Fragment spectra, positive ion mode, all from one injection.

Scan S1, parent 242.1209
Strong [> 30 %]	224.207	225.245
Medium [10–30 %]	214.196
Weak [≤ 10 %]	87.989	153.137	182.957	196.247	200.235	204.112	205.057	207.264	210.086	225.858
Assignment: Ion formula probably C12H20NO2S+. This scan alone may not settle the call. Much of the strong signal is not assigned to this ion. Eluted at 4.2 min.

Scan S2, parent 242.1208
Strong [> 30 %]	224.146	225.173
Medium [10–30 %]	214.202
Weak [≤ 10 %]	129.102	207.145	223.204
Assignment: Ion formula probably C12H20NO2S+. This scan alone may not settle the call. Much of the strong signal is not assigned to this ion. Eluted at 4.6 min.

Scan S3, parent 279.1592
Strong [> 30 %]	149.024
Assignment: Ion C16H23O4+, likely [M+H]+ of C16H22O4; structure open. Estimated probability 0.77. Eluted at 4.7 min.
Fragment ions: 149.024: C8H5O3+ (loss of C8H18O)
Possible structures for C16H22O4 [M+H]+ (probability): Dibutyl phthalate, CCCCOC(=O)c1ccccc1C(=O)OCCCC, p=0.27 | Diisobutyl phthalate, CC(C)COC(=O)c1ccccc1C(=O)OCC(C)C, p=0.08 | Octyl hydrogen phthalate, CCCCCCCCOC(=O)c1ccccc1C(=O)O, p=0.07 | something else, p=0.58

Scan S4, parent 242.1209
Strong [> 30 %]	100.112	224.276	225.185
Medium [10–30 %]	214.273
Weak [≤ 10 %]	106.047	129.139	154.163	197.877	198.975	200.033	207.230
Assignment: Ion C12H20NO2S+, likely [M+H]+ of C12H19NO2S; structure open. Much of the strong signal is not assigned to this ion. Eluted at 4.8 min.

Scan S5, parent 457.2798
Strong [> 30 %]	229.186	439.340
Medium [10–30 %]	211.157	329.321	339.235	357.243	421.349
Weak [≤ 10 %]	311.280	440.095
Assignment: Ion formula probably C24H41O8+. This scan alone may not settle the call. Much of the strong signal is not assigned to this ion. Eluted at 4.9 min.

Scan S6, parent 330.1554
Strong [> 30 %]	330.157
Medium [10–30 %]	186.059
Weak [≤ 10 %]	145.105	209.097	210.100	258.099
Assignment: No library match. Tentative formulas, best first: C16H28NO2S2+ (80% of fragment height). Eluted at 5.1 min.

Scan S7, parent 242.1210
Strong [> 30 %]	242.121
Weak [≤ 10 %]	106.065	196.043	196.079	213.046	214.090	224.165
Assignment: Ion formula probably C12H20NO2S+. The call may need more than this one scan. Estimated probability 0.52. Eluted at 5.1 min.
Fragment ions: 106.065: C7H8N+ (loss of C5H12O2S) | 196.079: C10H14NOS+ (loss of C2H6O) | 214.090: C10H16NO2S+ (loss of C2H4) | 242.121: precursor

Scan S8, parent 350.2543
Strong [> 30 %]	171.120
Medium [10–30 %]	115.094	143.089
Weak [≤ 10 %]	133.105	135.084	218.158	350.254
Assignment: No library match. Tentative formulas, best first: C18H40NOS2+ (83% of fragment height). Eluted at 5.2 min.

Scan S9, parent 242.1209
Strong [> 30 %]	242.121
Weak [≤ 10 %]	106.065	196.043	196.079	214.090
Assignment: Ion C12H20NO2S+, likely [M+H]+ of C12H19NO2S; structure open. Class: Benzene and substituted derivatives. This scan alone may not settle the call. Estimated probability 0.85. Eluted at 5.3 min.
Fragment ions: 106.065: C7H8N+ (loss of C5H12O2S) | 196.079: C10H14NOS+ (loss of C2H6O) | 214.090: C10H16NO2S+ (loss of C2H4) | 242.121: precursor

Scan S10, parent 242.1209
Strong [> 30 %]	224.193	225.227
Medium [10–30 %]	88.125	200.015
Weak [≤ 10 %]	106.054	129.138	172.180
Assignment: Ion formula probably C12H20NO2S+. This scan alone may not settle the call. Much of the strong signal is not assigned to this ion. Eluted at 5.4 min.

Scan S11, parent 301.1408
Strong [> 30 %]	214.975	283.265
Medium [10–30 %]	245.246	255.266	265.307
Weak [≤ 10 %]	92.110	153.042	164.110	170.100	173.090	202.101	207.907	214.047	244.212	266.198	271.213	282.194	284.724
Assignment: Composition C16H22NaO4+; not identified further. This ion alone may not settle the call. Much of the strong signal is not assigned to this ion. Eluted at 5.5 min.

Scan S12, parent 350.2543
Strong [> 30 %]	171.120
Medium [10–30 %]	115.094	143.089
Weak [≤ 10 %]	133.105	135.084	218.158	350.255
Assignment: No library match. Tentative formulas, best first: C18H40NOS2+ (83% of fragment height). Eluted at 5.6 min.

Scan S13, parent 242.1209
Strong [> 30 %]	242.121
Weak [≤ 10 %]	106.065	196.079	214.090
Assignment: Ion formula probably C12H20NO2S+. This scan alone may not settle the call. Estimated probability 0.70. Eluted at 5.6 min.
Fragment ions: 106.065: C7H8N+ (loss of C5H12O2S) | 196.079: C10H14NOS+ (loss of C2H6O) | 214.090: C10H16NO2S+ (loss of C2H4) | 242.121: precursor

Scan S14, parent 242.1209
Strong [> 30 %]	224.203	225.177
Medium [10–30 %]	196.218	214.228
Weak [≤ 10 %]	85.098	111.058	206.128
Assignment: Ion formula probably C12H20NO2S+. This scan alone may not settle the call. Much of the strong signal is not assigned to this ion. Eluted at 5.6 min.

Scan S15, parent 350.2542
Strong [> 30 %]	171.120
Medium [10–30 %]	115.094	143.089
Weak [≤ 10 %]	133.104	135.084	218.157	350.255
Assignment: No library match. Tentative formulas, best first: C18H40NOS2+ (83% of fragment height). Eluted at 5.7 min.

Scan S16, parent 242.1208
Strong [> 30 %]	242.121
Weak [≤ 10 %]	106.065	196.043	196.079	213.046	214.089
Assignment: Ion C12H20NO2S+, likely [M+H]+ of C12H19NO2S; structure open. Estimated probability 0.84. Eluted at 5.7 min.
Fragment ions: 106.065: C7H8N+ (loss of C5H12O2S) | 196.079: C10H14NOS+ (loss of C2H6O) | 214.089: C10H16NO2S+ (loss of C2H4) | 242.121: precursor

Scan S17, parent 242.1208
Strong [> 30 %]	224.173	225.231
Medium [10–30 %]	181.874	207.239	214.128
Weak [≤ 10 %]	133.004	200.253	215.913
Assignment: Ion formula probably C12H20NO2S+. This scan alone may not settle the call. Much of the strong signal is not assigned to this ion. Eluted at 5.8 min.

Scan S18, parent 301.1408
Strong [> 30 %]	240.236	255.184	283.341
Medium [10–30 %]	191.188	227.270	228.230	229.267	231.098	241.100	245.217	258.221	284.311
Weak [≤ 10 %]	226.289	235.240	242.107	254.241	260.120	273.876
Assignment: Composition C16H22NaO4+; not identified further. This ion alone may not settle the call. Much of the strong signal is not assigned to this ion. Eluted at 5.8 min.

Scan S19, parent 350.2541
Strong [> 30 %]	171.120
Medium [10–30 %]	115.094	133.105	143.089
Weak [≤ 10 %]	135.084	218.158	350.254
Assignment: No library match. Tentative formulas, best first: C18H40NOS2+ (83% of fragment height). Eluted at 5.9 min.

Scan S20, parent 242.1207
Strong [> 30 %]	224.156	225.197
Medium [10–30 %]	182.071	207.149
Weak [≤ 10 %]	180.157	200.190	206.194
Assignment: Ion formula probably C12H20NO2S+. This scan alone may not settle the call. Much of the strong signal is not assigned to this ion. Eluted at 5.9 min.

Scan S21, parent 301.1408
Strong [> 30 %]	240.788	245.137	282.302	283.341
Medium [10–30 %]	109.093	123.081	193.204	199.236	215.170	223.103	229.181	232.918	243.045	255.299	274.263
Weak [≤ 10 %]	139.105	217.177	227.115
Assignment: Composition C16H22NaO4+; not identified further. This ion alone may not settle the call. Much of the strong signal is not assigned to this ion. Eluted at 5.9 min.

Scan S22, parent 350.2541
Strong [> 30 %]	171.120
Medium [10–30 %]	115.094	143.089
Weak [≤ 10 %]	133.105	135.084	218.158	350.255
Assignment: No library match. Tentative formulas, best first: C18H40NOS2+ (83% of fragment height). Eluted at 6.0 min.

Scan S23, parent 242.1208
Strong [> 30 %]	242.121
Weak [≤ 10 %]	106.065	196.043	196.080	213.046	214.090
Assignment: Ion C12H20NO2S+, likely [M+H]+ of C12H19NO2S; structure open. Estimated probability 0.84. Eluted at 6.1 min.
Fragment ions: 106.065: C7H8N+ (loss of C5H12O2S) | 196.080: C10H14NOS+ (loss of C2H6O) | 214.090: C10H16NO2S+ (loss of C2H4) | 242.121: precursor

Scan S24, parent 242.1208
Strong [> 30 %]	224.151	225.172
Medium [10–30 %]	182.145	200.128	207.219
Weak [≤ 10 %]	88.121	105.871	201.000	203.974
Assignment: Ion formula probably C12H20NO2S+. This scan alone may not settle the call. Much of the strong signal is not assigned to this ion. Eluted at 6.1 min.

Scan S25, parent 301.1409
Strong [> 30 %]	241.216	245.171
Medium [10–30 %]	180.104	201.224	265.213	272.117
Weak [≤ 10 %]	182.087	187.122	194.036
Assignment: Ion formula probably C16H22NaO4+. This ion alone may not settle the call. Much of the strong signal is not assigned to this ion. Eluted at 6.1 min.

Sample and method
Organism or sample type: Homo sapiens
Mass spectrometer: LTQ Orbitrap Velos
Strain: HEK293T cell line
Material: cultured cells (lipid extract)
Genotype: empty vector control
Method: positive ion mode lipidomics, LC-MS/MS
Title: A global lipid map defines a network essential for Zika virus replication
